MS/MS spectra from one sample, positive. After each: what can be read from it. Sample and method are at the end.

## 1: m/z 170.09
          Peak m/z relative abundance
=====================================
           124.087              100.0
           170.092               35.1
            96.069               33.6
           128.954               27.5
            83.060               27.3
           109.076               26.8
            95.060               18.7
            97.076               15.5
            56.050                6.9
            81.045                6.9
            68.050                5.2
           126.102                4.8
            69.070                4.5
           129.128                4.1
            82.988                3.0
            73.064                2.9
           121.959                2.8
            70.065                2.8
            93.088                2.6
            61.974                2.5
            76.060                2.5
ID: Low-mass fragments fit 56.050 C3H6N+. Elutes at 847 s.

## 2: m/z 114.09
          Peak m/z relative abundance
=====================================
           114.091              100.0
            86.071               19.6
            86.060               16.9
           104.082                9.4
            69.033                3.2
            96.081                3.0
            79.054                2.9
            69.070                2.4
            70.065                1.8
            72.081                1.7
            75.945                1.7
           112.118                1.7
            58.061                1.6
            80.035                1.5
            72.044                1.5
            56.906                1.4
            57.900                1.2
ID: Low-mass fragments fit 96.081 C6H10N+, 86.071 C3H8N3+, 86.060 C4H8NO+, 72.081 C4H10N+, 72.044 C3H6NO+, 70.065 C4H8N+, 69.070 C5H9+, 69.033 C4H5O+. Elutes at 847 s.

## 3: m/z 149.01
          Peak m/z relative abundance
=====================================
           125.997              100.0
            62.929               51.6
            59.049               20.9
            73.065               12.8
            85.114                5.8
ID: Not annotated. Elutes at 852 s.

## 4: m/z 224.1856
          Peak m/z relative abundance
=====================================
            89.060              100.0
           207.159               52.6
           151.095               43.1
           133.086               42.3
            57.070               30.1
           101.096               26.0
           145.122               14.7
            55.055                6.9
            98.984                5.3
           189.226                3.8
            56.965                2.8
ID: No confident match or formula. Elutes at 857 s.

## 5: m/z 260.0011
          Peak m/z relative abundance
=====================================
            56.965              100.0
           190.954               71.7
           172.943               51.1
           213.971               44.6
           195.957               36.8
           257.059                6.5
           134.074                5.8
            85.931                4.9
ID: Likely inorganic or metal-containing ion. Estimated probability 0.80. Elutes at 859 s.

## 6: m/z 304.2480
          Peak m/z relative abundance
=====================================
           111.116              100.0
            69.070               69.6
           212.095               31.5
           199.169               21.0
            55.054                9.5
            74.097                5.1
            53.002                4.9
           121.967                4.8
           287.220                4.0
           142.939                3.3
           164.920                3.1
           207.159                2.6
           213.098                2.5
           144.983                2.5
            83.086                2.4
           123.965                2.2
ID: Low-mass fragments fit 111.116 C8H15+, 74.097 C4H12N+, 69.070 C5H9+, 55.054 C4H7+. Elutes at 861 s.

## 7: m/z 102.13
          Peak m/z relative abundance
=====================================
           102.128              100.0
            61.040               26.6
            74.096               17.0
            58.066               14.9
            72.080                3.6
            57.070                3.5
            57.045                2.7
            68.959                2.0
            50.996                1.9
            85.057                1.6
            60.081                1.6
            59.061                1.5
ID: Low-mass fragments fit 58.066 C3H8N+. Elutes at 862 s.

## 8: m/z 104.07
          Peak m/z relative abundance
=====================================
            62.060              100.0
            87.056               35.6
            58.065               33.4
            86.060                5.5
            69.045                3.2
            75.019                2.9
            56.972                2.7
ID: Low-mass fragments fit 86.060 C4H8NO+, 62.060 C2H8NO+, 58.065 C3H8N+. Elutes at 863 s.

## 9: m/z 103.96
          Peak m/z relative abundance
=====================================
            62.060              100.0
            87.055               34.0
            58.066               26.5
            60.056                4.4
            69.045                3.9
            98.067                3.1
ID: Not annotated. Elutes at 864 s.

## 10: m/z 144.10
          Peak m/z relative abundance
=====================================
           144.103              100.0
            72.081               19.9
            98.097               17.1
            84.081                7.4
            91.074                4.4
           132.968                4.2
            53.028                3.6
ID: Low-mass fragments fit 72.081 C4H10N+. Elutes at 865 s.

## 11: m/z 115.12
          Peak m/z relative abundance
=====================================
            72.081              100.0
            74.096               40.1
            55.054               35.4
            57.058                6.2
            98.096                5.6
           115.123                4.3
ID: No confident match or formula. Elutes at 866 s.

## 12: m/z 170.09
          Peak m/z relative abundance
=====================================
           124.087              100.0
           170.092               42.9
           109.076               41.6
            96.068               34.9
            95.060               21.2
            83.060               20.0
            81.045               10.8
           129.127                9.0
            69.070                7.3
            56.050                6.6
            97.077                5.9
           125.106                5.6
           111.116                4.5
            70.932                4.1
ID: Low-mass fragments fit 83.060 C4H7N2+, 56.050 C3H6N+. Elutes at 870 s.

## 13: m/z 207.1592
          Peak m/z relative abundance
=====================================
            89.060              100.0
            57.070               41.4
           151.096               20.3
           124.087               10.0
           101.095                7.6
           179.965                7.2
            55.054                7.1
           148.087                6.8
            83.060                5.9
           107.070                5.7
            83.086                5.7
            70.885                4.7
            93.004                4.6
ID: Low-mass fragments fit 148.087 C8H10N3+, 124.087 C6H10N3+, 107.070 C4H11O3+, 89.060 C4H9O2+, 83.060 C4H7N2+, 57.070 C4H9+. Often a marker: 89.060 (polyethylene glycol unit); isomers are possible. Elutes at 873 s.

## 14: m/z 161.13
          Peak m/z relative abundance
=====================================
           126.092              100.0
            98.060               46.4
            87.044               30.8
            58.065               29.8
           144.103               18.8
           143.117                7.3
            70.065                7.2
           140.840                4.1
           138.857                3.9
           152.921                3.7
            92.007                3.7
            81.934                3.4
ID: Low-mass fragments fit 87.044 C4H7O2+, 70.065 C4H8N+, 58.065 C3H8N+. Elutes at 874 s.

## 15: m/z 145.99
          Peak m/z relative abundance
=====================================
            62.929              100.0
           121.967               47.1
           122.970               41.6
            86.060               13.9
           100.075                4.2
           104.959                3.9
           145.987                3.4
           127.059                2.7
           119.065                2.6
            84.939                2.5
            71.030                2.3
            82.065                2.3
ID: Likely inorganic or metal-containing ion. Estimated probability 0.80. Elutes at 874 s.

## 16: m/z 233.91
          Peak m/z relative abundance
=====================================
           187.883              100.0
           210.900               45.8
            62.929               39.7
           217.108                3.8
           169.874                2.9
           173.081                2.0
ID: Likely inorganic or metal-containing ion. Estimated probability 0.80. Elutes at 875 s.

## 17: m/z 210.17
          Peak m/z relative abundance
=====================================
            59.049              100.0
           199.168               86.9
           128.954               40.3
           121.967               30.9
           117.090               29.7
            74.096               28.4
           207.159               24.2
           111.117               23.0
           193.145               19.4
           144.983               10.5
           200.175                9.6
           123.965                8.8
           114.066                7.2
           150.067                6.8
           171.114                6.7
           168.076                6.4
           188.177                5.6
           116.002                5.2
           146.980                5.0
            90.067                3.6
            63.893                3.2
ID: Low-mass fragments fit 74.096 C4H12N+. Elutes at 876 s.

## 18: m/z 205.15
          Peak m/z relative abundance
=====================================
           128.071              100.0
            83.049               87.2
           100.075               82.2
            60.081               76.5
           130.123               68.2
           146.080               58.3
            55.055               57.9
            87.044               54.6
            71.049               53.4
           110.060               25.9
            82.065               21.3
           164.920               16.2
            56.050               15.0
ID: Low-mass fragments fit 60.081 C3H10N+, 56.050 C3H6N+. Elutes at 877 s.

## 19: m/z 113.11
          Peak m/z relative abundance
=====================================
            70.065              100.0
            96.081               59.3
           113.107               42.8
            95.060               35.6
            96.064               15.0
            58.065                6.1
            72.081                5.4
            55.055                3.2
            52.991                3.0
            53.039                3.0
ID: No annotation. Elutes at 877 s.

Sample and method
Source: Homo sapiens
Mass spectrometer: Q Exactive
Preparation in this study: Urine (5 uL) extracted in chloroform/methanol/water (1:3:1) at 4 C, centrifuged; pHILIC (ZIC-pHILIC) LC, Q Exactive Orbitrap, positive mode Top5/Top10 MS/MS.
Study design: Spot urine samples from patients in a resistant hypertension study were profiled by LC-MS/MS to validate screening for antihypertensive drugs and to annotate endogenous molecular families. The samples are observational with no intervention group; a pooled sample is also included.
Sample metadata: method: pHILIC, Q Exactive, positive mode MS/MS; material: urine; extract: chloroform/methanol/water (1:3:1); clinical group: resistant hypertension patients; smoking: ExSmoker
Study: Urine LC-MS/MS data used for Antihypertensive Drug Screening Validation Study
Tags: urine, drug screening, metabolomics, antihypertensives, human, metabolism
